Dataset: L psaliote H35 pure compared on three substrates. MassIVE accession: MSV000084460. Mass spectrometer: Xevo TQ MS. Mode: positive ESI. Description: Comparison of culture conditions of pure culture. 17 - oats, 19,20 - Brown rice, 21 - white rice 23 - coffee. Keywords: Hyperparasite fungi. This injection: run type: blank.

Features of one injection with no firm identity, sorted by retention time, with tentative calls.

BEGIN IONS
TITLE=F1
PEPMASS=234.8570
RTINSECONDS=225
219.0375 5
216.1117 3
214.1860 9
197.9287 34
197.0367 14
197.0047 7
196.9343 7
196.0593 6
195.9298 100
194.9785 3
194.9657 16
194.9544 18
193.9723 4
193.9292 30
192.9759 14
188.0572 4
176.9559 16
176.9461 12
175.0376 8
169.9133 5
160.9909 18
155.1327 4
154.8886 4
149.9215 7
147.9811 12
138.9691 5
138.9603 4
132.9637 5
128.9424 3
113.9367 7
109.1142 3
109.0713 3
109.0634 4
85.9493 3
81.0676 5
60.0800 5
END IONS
Likely inorganic or metal-containing ion. (p = 0.65)

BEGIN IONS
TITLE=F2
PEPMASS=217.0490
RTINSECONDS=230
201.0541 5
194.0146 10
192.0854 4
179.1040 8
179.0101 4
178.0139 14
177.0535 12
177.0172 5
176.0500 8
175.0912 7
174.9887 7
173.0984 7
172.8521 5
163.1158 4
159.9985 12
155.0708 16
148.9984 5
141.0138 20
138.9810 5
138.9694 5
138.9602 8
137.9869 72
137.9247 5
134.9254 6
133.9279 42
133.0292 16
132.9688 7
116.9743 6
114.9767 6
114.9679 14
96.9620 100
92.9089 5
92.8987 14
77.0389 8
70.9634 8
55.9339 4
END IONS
No annotation.

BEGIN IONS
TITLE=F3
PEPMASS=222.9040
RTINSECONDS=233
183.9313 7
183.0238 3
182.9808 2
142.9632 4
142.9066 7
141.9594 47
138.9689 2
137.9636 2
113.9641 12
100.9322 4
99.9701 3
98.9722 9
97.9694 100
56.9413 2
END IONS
Likely inorganic or metal-containing ion. (p = 0.80)

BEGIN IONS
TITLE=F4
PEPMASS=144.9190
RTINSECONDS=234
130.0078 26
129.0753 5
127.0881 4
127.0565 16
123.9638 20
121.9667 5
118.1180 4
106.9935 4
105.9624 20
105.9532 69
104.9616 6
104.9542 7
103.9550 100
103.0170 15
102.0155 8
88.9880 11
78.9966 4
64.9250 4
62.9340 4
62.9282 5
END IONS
Likely inorganic or metal-containing ion. (p = 0.80)

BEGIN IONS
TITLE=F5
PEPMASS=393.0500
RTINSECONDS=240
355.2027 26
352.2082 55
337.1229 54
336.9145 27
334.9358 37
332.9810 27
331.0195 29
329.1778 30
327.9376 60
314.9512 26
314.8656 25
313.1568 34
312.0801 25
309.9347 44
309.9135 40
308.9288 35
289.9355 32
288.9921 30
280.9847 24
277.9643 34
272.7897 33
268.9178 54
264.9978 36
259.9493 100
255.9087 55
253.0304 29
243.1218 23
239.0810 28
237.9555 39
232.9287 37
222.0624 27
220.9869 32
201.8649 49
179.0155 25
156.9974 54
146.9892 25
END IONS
Likely inorganic or metal-containing ion. (p = 0.65)

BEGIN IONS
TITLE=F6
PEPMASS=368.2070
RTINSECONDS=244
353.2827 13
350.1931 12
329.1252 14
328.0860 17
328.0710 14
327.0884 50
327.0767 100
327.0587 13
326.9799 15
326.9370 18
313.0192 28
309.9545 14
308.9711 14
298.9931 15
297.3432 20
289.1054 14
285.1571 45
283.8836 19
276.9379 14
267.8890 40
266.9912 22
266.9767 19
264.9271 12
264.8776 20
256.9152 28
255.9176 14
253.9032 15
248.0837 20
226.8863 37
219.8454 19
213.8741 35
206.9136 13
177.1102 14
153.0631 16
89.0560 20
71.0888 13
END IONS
Best ion formula, uncertain: C19H30NO6+. Much of the strong signal is not assigned to this ion.

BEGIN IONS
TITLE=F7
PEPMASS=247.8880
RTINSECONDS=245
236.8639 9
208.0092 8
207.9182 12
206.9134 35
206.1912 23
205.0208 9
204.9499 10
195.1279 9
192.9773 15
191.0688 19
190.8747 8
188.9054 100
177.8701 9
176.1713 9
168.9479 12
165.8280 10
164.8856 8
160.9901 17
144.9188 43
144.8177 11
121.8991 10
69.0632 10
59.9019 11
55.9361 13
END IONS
Likely inorganic or metal-containing ion. (p = 0.65)

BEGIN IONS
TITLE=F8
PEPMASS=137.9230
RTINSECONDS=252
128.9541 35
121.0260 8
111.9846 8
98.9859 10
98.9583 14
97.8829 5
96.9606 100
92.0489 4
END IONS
Likely inorganic or metal-containing ion. (p = 0.80)

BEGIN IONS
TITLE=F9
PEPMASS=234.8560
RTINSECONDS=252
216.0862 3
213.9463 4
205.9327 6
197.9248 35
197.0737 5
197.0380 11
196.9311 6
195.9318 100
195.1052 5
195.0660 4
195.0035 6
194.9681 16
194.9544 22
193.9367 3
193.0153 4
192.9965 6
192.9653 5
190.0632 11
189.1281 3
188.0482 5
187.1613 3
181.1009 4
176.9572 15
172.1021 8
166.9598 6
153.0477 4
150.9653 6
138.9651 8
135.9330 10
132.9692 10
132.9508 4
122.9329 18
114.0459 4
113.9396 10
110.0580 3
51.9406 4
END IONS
Likely inorganic or metal-containing ion. (p = 0.65)

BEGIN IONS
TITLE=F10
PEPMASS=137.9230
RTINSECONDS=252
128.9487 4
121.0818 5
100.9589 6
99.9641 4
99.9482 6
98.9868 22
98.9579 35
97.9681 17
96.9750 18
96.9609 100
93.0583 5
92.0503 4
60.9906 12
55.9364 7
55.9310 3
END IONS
Likely inorganic or metal-containing ion. (p = 0.80)

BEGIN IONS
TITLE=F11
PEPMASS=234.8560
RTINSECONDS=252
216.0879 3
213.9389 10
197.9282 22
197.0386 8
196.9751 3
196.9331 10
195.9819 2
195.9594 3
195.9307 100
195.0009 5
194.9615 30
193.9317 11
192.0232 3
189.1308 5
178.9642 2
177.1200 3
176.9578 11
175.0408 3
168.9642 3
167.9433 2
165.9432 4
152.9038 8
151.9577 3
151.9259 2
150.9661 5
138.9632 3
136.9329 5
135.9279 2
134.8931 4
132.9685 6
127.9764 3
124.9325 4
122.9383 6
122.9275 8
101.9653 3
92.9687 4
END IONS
Likely inorganic or metal-containing ion. (p = 0.65)

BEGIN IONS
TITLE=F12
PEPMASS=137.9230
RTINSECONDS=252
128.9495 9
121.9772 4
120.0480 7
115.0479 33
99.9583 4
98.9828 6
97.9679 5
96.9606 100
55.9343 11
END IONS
Likely inorganic or metal-containing ion. (p = 0.80)

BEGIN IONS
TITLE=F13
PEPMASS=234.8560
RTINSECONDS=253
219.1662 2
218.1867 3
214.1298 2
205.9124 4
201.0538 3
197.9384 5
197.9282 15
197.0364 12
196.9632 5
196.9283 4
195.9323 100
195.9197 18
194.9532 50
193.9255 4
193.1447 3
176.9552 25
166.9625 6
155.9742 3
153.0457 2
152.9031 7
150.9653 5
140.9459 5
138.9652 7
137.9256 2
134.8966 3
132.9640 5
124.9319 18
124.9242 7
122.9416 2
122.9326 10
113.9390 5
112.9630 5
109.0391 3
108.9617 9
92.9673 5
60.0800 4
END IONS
Likely inorganic or metal-containing ion. (p = 0.65)

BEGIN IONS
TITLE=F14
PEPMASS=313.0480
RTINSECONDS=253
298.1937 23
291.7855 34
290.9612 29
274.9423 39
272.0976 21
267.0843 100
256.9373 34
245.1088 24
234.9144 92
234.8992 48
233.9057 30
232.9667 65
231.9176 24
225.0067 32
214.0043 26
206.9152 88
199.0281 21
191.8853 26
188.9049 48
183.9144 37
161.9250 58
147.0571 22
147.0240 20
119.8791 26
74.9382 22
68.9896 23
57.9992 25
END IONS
Likely inorganic or metal-containing ion. (p = 0.65)

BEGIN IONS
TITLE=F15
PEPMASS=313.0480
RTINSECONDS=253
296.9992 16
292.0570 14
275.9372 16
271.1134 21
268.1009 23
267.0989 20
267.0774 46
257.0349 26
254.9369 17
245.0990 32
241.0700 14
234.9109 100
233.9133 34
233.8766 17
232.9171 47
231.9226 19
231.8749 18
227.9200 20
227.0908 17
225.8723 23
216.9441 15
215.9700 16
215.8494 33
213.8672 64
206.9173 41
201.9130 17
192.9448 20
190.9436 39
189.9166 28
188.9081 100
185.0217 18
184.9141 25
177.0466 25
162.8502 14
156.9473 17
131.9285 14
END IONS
Likely inorganic or metal-containing ion. (p = 0.65)

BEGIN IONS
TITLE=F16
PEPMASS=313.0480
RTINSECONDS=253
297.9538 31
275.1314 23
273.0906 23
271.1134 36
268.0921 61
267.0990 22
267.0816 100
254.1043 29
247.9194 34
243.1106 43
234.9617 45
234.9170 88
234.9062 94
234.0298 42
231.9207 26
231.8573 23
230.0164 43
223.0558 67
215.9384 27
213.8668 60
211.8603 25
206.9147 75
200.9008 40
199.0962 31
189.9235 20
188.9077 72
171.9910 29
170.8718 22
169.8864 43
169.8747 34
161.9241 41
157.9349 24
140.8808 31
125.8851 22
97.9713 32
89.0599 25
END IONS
Likely inorganic or metal-containing ion. (p = 0.65)
